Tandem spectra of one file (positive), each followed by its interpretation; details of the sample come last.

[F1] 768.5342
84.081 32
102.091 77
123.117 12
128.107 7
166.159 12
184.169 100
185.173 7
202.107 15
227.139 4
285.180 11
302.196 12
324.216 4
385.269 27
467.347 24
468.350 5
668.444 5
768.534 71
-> Low-mass fragments fit 166.159 C11H20N+, 128.107 C7H14NO+, 123.117 C9H15+, 102.091 C5H12NO+, 84.081 C5H10N+. Possible markers: 84.081 (lysine or pipecolate immonium). No confident formula. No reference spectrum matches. tR 154 s.

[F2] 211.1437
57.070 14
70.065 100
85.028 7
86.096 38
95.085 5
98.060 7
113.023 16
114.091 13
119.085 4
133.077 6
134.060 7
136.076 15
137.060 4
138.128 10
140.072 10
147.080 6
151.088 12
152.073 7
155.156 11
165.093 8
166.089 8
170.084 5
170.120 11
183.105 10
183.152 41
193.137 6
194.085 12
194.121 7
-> Low-mass fragments fit 138.128 C9H16N+, 136.076 C8H10NO+, 114.091 C6H12NO+, 98.060 C5H8NO+, 86.096 C5H12N+, 85.028 C4H5O2+, 70.065 C4H8N+, 57.070 C4H9+. Possible markers: 86.096 (leucine or isoleucine immonium), 70.065 (proline immonium). No confident formula. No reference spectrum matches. tR 154 s.

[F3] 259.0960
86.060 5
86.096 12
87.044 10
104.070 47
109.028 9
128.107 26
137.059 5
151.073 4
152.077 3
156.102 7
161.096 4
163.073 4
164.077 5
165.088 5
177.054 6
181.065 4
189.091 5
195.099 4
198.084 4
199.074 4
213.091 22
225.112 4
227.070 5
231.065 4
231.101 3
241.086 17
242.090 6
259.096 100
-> Mass differences fit H2O to 241.086, CH4O to 227.070, CH2O2 to 213.091. Low-mass fragments fit 156.102 C8H14NO2+, 128.107 C7H14NO+, 109.028 C6H5O2+, 104.070 C4H10NO2+, 87.044 C4H7O2+, 86.096 C5H12N+, 86.060 C4H8NO+. Possible markers: 86.096 (leucine or isoleucine immonium). No confident formula. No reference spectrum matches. tR 155 s.

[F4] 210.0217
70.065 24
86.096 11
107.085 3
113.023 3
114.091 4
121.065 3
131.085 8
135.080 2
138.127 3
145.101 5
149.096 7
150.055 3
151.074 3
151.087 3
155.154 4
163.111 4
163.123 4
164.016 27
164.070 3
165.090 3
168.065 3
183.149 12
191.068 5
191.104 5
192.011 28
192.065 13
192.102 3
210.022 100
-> Ion formula probably C9H8NO3S+. tR 155 s.

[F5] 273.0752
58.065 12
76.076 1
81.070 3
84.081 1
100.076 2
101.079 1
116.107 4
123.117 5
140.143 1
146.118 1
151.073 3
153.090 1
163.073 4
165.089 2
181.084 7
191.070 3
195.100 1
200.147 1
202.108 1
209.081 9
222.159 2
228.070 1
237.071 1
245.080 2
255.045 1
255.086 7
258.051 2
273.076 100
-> Mass differences fit CO to 245.080. Low-mass fragments fit 116.107 C6H14NO+, 100.076 C5H10NO+, 84.081 C5H10N+, 81.070 C6H9+, 76.076 C3H10NO+, 58.065 C3H8N+. No confident formula. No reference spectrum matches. tR 155 s.

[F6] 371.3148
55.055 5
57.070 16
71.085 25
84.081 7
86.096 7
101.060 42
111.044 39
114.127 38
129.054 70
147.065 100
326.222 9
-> Likely Di(2-ethylhexyl) adipate, CCCCC(CC)COC(=O)CCCCC(=O)OCC(CC)CCCC (C22H42O4, [M+H]+). (p = 0.87). tR 155 s.
Peaks: m/z 147.065 C6H11O4+; m/z 129.054 C6H9O3+; m/z 111.044 C6H7O2+; m/z 101.060 C5H9O2+; m/z 71.085 C5H11+; m/z 57.070 C4H9+; m/z 55.055 C4H7+
Ranked candidates for C22H42O4 [M+H]+: Di(2-ethylhexyl) adipate, CCCCC(CC)COC(=O)CCCCC(=O)OCC(CC)CCCC (87%); something else (13%)

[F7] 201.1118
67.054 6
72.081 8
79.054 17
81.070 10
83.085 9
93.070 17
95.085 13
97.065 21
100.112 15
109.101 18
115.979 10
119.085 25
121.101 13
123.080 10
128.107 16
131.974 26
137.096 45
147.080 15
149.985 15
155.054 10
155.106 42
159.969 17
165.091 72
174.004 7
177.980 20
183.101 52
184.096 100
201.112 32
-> Ion C10H17O4+, likely [M+H]+ of C10H16O4; structure open. (p = 0.88). tR 156 s.
Peaks: m/z 201.112 precursor; m/z 183.101 C10H15O3+ (H2O lost); m/z 165.091 C10H13O2+ (2 H2O lost); m/z 155.106 C9H15O2+ (CH2O2 lost); m/z 147.080 C10H11O+ (3 H2O lost); m/z 137.096 C9H13O+ (CH2O2 + H2O lost); m/z 123.080 C8H11O+ (C2H6O3 lost); m/z 121.101 C9H13+ (CH4O4 lost); m/z 119.085 C9H11+ (CH6O4 lost); m/z 109.101 C8H13+ (C2H4O4 lost); m/z 97.065 C6H9O+; m/z 95.085 C7H11+; m/z 93.070 C7H9+; m/z 83.085 C6H11+; m/z 81.070 C6H9+; m/z 79.054 C6H7+; m/z 67.054 C5H7+

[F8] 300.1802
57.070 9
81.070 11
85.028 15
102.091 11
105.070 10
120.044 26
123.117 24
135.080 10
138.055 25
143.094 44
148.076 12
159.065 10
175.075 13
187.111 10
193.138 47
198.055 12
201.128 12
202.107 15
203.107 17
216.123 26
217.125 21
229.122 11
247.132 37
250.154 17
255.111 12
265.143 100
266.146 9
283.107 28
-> Ion formula probably C15H26NO5+. (p = 0.63). tR 156 s.
Peaks: m/z 265.143 C15H21O4+ (H2O + NH3 lost); m/z 247.132 C15H19O3+ (2 H2O + NH3 lost); m/z 229.122 C15H17O2+ (H9NO3 lost); m/z 216.123 C10H18NO4+ (C5H8O lost); m/z 203.107 C13H15O2+ (C2H11NO3 lost); m/z 202.107 C9H16NO4+ (C6H10O lost); m/z 201.128 C14H17O+ (CH9NO4 lost); m/z 187.111 C13H15O+; m/z 159.065 C7H11O4+; m/z 135.080 C9H11O+; m/z 123.117 C9H15+; m/z 105.070 C8H9+; m/z 85.028 C4H5O2+; m/z 81.070 C6H9+; m/z 57.070 C4H9+

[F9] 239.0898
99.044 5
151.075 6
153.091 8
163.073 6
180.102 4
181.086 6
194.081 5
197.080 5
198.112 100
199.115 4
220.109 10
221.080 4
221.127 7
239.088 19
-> Ion formula probably C12H15O5+. A better scan would help confirm this. Some main peaks are unassigned, so the spectrum may be mixed. tR 158 s.

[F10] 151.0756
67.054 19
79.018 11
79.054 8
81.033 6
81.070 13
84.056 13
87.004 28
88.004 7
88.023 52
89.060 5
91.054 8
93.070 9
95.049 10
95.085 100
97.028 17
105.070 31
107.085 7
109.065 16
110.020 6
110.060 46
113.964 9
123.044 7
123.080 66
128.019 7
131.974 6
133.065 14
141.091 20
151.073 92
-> Mass differences fit H2O to 133.065, CO to 123.080, C2H2O to 109.065, CH2O2 to 105.070. Low-mass fragments fit 123.080 C8H11O+, 123.044 C7H7O2+, 110.060 C6H8NO+, 109.065 C7H9O+, 107.085 C8H11+, 105.070 C8H9+, 97.028 C5H5O2+, 95.085 C7H11+, 95.049 C6H7O+, 93.070 C7H9+, 91.054 C7H7+, 84.056 C3H6N3+, 81.070 C6H9+, 81.033 C5H5O+, 79.054 C6H7+, 79.018 C5H3O+, 67.054 C5H7+. No confident formula. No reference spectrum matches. tR 159 s.

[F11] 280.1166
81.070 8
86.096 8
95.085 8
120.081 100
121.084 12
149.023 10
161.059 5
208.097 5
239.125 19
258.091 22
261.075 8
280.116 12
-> Ion formula probably C14H18NO5+. (p = 0.58). tR 159 s.
Peaks: m/z 280.116 precursor; m/z 208.097 C11H14NO3+ (C3H4O2 lost); m/z 161.059 C10H9O2+; m/z 149.023 C8H5O3+; m/z 120.081 C8H10N+; m/z 95.085 C7H11+; m/z 86.096 C5H12N+; m/z 81.070 C6H9+

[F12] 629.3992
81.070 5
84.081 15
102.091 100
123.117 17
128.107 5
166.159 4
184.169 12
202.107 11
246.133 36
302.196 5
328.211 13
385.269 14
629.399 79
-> Ion formula probably C32H57N2O10+. (p = 0.60). tR 160 s.
Peaks: m/z 629.399 precursor; m/z 385.269 C20H37N2O5+; m/z 328.211 C17H30NO5+; m/z 302.196 C15H28NO5+; m/z 246.133 C11H20NO5+; m/z 202.107 C9H16NO4+; m/z 184.169 C11H22NO+; m/z 166.159 C11H20N+; m/z 128.107 C7H14NO+; m/z 123.117 C9H15+; m/z 102.091 C5H12NO+; m/z 84.081 C5H10N+; m/z 81.070 C6H9+
Ranked candidates for C32H56N2O10 [M+H]+: CC1(C)CC(OC(=O)CCC(=O)OCCOC(=O)CCC(=O)OC2CC(C)(C)N(CCO)C(C)(C)C2)CC(C)(C)N1CCO (in silico) (14%); something else (86%)

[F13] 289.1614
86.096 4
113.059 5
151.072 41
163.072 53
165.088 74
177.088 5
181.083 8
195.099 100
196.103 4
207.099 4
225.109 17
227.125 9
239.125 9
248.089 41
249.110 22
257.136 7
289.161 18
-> Ion formula probably C10H21N6O4+. tR 161 s.

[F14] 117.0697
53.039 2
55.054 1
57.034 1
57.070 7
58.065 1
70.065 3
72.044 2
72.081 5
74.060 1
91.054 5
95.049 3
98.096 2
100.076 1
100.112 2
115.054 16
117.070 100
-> Low-mass fragments fit 115.054 C9H7+, 91.054 C7H7+, 55.054 C4H7+, 53.039 C4H5+. Possible markers: 91.054 (benzyl or tropylium). No confident formula. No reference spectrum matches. tR 161 s.

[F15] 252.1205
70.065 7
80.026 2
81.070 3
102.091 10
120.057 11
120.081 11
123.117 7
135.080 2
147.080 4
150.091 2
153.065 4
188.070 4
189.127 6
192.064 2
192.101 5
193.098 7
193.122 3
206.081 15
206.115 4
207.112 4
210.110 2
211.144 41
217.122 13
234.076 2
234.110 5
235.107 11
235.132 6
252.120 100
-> Ion formula C11H19NNaO4+; adduct and structure open. Another ion of the same compound would help confirm this. tR 162 s.

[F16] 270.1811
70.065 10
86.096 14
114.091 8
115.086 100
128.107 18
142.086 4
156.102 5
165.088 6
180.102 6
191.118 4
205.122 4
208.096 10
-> Ion C13H24N3O3+, likely [M+H]+ of C13H23N3O3; structure open. Likely class: Carboxylic acids and derivatives. (p = 0.75). tR 164 s.
Peaks: m/z 191.118 C11H15N2O+ (C2H9NO2 lost); m/z 180.102 C10H14NO2+ (C3H10N2O lost); m/z 156.102 C8H14NO2+; m/z 142.086 C7H12NO2+; m/z 128.107 C7H14NO+; m/z 115.086 C5H11N2O+; m/z 114.091 C6H12NO+; m/z 86.096 C5H12N+; m/z 70.065 C4H8N+

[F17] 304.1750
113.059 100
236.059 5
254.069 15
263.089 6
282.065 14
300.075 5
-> [M+NH4]+ of C14H22O6; best candidate, uncertain: C=C(C)C(=O)OCCOCCOCCOC(=O)C(=C)C. (p = 0.63). tR 164 s.
Peaks: m/z 113.059 C6H9O2+
Ranked candidates for C14H22O6 [M+NH4]+: C=C(C)C(=O)OCCOCCOCCOC(=O)C(=C)C (63%); something else (37%)

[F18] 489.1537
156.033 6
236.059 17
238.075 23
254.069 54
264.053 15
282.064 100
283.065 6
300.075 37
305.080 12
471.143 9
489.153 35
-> No confident formula. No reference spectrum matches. tR 165 s.

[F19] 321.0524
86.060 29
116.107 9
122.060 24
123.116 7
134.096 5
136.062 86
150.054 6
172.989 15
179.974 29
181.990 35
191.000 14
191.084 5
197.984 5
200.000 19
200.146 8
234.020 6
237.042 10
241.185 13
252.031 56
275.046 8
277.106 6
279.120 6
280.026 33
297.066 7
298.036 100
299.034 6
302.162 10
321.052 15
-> Reads as iron adduct ion (FeC13H17N2O4+). (p = 0.72). tR 166 s.

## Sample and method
Source: Alternaria
Mass spectrometer: Q Exactive
Study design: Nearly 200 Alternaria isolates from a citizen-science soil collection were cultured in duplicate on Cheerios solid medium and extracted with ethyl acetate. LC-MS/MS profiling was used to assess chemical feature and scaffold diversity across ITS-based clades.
Extract: ethyl acetate
Material: fungal culture extract
Method: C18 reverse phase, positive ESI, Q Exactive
Time: 3 weeks
Title: Chemical and Genetic Fungal Diversity
